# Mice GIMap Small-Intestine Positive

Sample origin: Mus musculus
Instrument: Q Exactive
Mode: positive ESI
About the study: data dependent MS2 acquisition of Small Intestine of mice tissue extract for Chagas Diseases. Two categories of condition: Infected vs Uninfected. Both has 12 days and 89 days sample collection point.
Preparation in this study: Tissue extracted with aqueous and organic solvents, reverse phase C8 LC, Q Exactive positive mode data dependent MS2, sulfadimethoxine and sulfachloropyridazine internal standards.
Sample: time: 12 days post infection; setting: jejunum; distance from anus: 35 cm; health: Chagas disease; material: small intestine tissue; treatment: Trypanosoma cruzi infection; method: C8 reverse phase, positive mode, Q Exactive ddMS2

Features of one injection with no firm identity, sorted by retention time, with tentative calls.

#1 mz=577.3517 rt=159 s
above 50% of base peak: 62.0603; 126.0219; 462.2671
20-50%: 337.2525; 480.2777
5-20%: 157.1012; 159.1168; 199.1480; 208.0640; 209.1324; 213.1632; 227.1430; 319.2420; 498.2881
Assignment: Tentative composition C28H53N2O8S+. Estimated probability 0.69.
Ranked candidates for C28H49NO8S [M+NH4]+: 0.12 CC(CCC(=O)NCCS(=O)(=O)O)C1CCC2C3C(O)CC4CC(OCCO)CCC4(C)C3CC(O)C12C (in silico) | 0.88 none of these

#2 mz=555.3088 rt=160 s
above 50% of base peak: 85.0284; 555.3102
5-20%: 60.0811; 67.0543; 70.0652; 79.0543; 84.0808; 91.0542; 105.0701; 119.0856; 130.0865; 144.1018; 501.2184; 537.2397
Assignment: Tentative composition C26H48N2NaO7S+. Another ion of the same compound would help confirm this. Estimated probability 0.61.

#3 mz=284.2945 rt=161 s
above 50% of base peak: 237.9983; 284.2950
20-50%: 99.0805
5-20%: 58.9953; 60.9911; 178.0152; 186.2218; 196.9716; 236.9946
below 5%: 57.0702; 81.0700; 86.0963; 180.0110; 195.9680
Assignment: Tentative composition C18H38NO+. Possibly formed in the source.

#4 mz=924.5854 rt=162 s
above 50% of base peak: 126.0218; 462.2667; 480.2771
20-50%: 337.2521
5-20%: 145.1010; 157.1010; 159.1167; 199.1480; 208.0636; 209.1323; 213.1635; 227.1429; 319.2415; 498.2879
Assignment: Fragments with one fitting formula: 159.1167 C12H15+, 157.1010 C12H13+, 145.1010 C11H13+.

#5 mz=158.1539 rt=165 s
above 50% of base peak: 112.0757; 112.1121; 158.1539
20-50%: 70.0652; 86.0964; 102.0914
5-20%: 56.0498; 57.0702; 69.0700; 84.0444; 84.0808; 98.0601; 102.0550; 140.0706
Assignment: Assigned ions: 112.1121 C7H14N+, 102.0914 C5H12NO+, 86.0964 C5H12N+, 70.0652 C4H8N+. Ion C9H20NO+, likely [M+H]+ of C9H19NO; structure open. Estimated probability 0.88.

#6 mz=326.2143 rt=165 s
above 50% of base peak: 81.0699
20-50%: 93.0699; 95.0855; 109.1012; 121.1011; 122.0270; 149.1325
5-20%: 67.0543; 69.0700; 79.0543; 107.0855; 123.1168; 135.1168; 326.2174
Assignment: [M+H]+ of C18H31NO2S, probably S-farnesylcysteine, CC(C)=CCCC(C)=CCCC(C)=CCSCC(N)C(=O)O. Class: Prenol lipids. Estimated probability 0.70.
Ranked candidates for C18H31NO2S [M+H]+: 0.70 S-farnesylcysteine, CC(C)=CCCC(C)=CCCC(C)=CCSCC(N)C(=O)O | 0.08 CC(C)=CCCC(C)=CCCC(C)=CCNC(CS)C(=O)O | 0.22 none of these

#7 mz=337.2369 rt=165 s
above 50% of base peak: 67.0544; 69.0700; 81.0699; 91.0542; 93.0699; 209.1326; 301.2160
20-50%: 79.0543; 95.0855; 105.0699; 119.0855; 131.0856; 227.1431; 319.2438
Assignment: Ion C20H33O4+, likely [M+H]+ of C20H32O4; structure open. Estimated probability 0.78.
Ranked candidates: 0.28 PGB1, CCCCCC(O)C=CC1=C(CCCCCCC(=O)O)C(=O)CC1 as [M+H]+ | 0.27 dinoprost, CCCCCC(O)C=CC1C(O)CC(O)C1CC=CCCCC(=O)O as [M+H-H2O]+ | 0.03 CCC(O)C=CC1C(O)CC(O)C1CC=CCCCCCCC(=O)O as [M+H-H2O]+ | 0.42 none of these

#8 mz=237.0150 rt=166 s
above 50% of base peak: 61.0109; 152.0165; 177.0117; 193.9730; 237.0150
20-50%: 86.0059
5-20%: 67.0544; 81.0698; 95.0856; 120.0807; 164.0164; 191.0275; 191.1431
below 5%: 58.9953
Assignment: Fragment formulas: 191.0275 C9H7N2OS+, 177.0117 C8H5N2OS+, 164.0164 C8H6NOS+, 152.0165 C7H6NOS+, 86.0059 C3H4NS+, 61.0109 C2H5S+. Tentatively 2-(4,5-dihydro-1,3-thiazol-2-yl)-1,3-benzothiazol-6-ol, Oc1ccc2nc(C3=NCCS3)sc2c1 (C10H8N2OS2, [M+H]+). Class: Benzothiazoles. Estimated probability 0.51.
Ranked candidates for C10H8N2OS2 [M+H]+: 0.51 2-(4,5-dihydro-1,3-thiazol-2-yl)-1,3-benzothiazol-6-ol, Oc1ccc2nc(C3=NCCS3)sc2c1 | 0.04 2-(4,5-dihydro-1,3-thiazol-2-yl)-1,2-benzothiazol-3-one, O=c1c2ccccc2sn1C1=NCCS1 | 0.04 2-(4,5-dihydro-1,3-thiazol-2-yl)-1,3-benzothiazol-4-ol, Oc1cccc2sc(C3=NCCS3)nc12 | 0.41 none of these

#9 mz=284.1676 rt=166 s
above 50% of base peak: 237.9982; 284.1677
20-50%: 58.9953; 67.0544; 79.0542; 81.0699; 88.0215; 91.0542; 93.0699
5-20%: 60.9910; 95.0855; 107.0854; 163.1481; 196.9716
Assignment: Composition C15H26NO2S+; not identified further. Estimated probability 0.98.

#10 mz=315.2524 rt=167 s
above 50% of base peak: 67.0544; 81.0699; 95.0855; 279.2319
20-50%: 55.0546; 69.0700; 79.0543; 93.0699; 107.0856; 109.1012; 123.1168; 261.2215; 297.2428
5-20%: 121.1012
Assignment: Tentatively the lipid FA 18:1;O2 (C18H34O4, [M+H]+). Estimated probability 0.54.

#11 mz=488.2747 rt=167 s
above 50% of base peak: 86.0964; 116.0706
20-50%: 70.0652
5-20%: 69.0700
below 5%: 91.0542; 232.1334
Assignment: Tentative composition C26H38N3O6+. Class: Carboxylic acids and derivatives. Estimated probability 0.88.

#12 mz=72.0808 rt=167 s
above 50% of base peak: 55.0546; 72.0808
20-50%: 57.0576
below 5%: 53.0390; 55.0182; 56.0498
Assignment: Peaks explained: 56.0498 C3H6N+, 55.0546 C4H7+. Composition C4H10N+; not identified further. Possibly formed in the source. Estimated probability 1.00.

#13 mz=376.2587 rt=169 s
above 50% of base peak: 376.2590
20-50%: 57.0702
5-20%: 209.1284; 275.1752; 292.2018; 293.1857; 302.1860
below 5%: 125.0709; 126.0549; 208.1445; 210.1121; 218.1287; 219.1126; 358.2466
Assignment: [M+H]+ of C21H33N3O3, probably CC(C)(C)C(=O)Nc1cc(NC(=O)C(C)(C)C)cc(NC(=O)C(C)(C)C)c1. Class: Benzene and substituted derivatives. Estimated probability 0.75.
Ranked candidates for C21H33N3O3 [M+H]+: 0.75 CC(C)(C)C(=O)Nc1cc(NC(=O)C(C)(C)C)cc(NC(=O)C(C)(C)C)c1 | 0.25 none of these

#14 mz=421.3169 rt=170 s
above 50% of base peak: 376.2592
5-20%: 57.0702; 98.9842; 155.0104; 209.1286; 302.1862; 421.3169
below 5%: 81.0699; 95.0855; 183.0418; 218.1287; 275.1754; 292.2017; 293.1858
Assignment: Tentative composition C23H41N4O3+. Estimated probability 0.67.

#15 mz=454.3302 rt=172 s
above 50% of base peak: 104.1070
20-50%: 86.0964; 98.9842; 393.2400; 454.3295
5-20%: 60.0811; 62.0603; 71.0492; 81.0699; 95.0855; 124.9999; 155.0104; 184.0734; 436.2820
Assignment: Peaks explained: 155.0104 C3H8O5P+, 104.1070 C5H14NO+, 98.9842 H4O4P+, 86.0964 C5H12N+. Probably LPC O-14:0, C22H48NO6P, as [M+H]+. Estimated probability 0.76.

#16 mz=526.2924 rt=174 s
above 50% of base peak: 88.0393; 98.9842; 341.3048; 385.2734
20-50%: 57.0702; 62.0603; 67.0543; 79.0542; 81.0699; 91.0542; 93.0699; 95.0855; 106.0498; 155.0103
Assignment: Peaks explained: 385.2734 C25H37O3+, 341.3048 C21H41O3+. Tentative composition C27H45NO7P+. Estimated probability 0.76.

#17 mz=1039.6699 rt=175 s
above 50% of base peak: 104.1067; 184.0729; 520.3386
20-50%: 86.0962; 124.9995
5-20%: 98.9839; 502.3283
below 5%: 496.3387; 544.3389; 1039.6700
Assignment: Tentative composition C52H101N2O14P2+. Estimated probability 0.80.

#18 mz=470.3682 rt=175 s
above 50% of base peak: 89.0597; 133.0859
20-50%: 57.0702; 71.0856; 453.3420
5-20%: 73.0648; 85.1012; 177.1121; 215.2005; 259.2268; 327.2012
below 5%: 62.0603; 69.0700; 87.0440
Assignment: Fragments: 453.3420 C23H49O8+, 133.0859 C6H13O3+, 89.0597 C4H9O2+, 85.1012 C6H13+, 71.0856 C5H11+, 57.0702 C4H9+. Tentatively CCCCCCCCCOCCOCCOCCOCCOCCOCCOCCO (C23H48O8, [M+NH4]+). Class: Organooxygen compounds. Estimated probability 0.60.
Ranked candidates for C23H48O8 [M+NH4]+: 0.60 CCCCCCCCCOCCOCCOCCOCCOCCOCCOCCO | 0.40 none of these

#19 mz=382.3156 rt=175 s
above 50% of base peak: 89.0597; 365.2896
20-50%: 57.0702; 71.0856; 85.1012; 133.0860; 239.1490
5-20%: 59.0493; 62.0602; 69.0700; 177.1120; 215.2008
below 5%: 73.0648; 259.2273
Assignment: [M+NH4]+ of C19H40O6; a weak lead is 3,6,9,12,15-Pentaoxatetracosan-1-ol, CCCCCCCCCOCCOCCOCCOCCOCCO or something close to it. Class: Organooxygen compounds. Estimated probability 0.51.
Ranked candidates for C19H40O6 [M+NH4]+: 0.31 3,6,9,12,15-Pentaoxatetracosan-1-ol, CCCCCCCCCOCCOCCOCCOCCOCCO | 0.06 CC(C)CCCCCCOCCOCCOCCOCCOCCO | 0.05 CCC(C)CCCCCOCCOCCOCCOCCOCCO | 0.58 none of these

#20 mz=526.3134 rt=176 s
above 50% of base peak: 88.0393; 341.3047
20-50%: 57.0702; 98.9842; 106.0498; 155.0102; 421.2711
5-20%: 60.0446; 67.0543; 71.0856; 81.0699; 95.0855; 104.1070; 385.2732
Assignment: Assigned ions: 341.3047 C21H41O3+, 88.0393 C3H6NO2+. Tentatively the lipid LPS 18:0 (C24H48NO9P, [M+H]+). Estimated probability 0.69.

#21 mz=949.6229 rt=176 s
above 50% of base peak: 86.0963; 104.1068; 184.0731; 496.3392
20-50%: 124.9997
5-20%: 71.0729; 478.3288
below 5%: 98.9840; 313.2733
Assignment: Fragments with one fitting formula: 104.1068 C5H14NO+, 86.0963 C5H12N+.

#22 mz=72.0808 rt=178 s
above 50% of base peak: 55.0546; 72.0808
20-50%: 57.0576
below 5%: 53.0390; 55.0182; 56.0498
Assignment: Composition C4H10N+; not identified further. Possibly formed in the source. Estimated probability 1.00.

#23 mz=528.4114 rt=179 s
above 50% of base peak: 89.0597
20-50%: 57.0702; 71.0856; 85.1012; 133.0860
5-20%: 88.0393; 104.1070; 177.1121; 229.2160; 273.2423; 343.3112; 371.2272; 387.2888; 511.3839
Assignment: [M+NH4]+ of C26H54O9; a weak lead is CCCCCCCCCCOCCOCCOCCOCCOCCOCCOCCOCCO or something close to it. Class: Organooxygen compounds. Estimated probability 0.69.
Ranked candidates for C26H54O9 [M+NH4]+: 0.69 CCCCCCCCCCOCCOCCOCCOCCOCCOCCOCCOCCO | 0.31 none of these

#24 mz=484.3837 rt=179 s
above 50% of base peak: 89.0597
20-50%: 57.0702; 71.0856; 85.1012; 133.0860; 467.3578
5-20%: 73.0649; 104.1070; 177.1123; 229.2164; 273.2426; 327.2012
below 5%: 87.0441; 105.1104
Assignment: [M+NH4]+ of C24H50O8; a weak lead is CCCCCCCCCCOCCOCCOCCOCCOCCOCCOCCO or something close to it. Class: Organooxygen compounds. Estimated probability 0.67.
Ranked candidates for C24H50O8 [M+NH4]+: 0.67 CCCCCCCCCCOCCOCCOCCOCCOCCOCCOCCO | 0.33 none of these

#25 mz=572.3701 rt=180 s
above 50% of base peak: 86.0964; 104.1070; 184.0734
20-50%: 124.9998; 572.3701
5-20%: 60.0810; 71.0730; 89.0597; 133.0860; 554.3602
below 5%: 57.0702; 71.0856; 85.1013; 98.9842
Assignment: Tentative composition C28H56NNaO7P+. Class: Glycerophospholipids. Another ion of the same compound would help confirm this. Estimated probability 0.89.

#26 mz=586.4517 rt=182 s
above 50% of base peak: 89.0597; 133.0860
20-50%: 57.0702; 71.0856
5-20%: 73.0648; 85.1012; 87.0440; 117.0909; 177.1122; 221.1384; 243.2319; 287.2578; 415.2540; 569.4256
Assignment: [M+NH4]+ of C29H60O10; a weak lead is CCCCCCCCCCCOCCOCCOCCOCCOCCOCCOCCOCCOCCO or something close to it. Class: Organooxygen compounds. Estimated probability 0.62.
Ranked candidates for C29H60O10 [M+NH4]+: 0.62 CCCCCCCCCCCOCCOCCOCCOCCOCCOCCOCCOCCOCCO | 0.38 none of these

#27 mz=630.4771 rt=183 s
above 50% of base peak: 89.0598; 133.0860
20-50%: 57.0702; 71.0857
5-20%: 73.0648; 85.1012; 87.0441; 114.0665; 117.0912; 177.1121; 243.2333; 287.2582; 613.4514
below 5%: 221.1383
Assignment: [M+NH4]+ of C31H64O11; a weak lead is CCCCCCCCCCCOCCOCCOCCOCCOCCOCCOCCOCCOCCOCCO or something close to it. Class: Organooxygen compounds. Estimated probability 0.60.
Ranked candidates for C31H64O11 [M+NH4]+: 0.60 CCCCCCCCCCCOCCOCCOCCOCCOCCOCCOCCOCCOCCOCCO | 0.40 none of these

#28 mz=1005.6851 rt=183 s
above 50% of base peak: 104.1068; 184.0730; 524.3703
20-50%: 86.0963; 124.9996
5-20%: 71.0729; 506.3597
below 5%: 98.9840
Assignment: Fragments with one fitting formula: 104.1068 C5H14NO+, 86.0963 C5H12N+.

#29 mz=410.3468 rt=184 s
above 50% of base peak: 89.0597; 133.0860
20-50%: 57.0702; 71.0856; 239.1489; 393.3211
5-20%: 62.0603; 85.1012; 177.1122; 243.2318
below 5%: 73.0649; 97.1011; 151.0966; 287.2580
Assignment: Peaks explained: 393.3211 C21H45O6+, 239.1489 C10H23O6+, 85.1012 C6H13+, 71.0856 C5H11+, 57.0702 C4H9+. [M+NH4]+ of C21H44O6; a weak lead is 2-[2-[2-[2-(2-undecoxyethoxy)ethoxy]ethoxy]ethoxy]ethanol, CCCCCCCCCCCOCCOCCOCCOCCOCCO or something close to it. Class: Organooxygen compounds. Estimated probability 0.57.
Ranked candidates for C21H44O6 [M+NH4]+: 0.57 2-[2-[2-[2-(2-undecoxyethoxy)ethoxy]ethoxy]ethoxy]ethanol, CCCCCCCCCCCOCCOCCOCCOCCOCCO | 0.06 CC(C)CCCCCCCCOCCOCCOCCOCCOCCO | 0.05 CCCCCCCC(C)CCOCCOCCOCCOCCOCCO | 0.05 CCC(C)CCCCCCCOCCOCCOCCOCCOCCO | 0.27 none of these
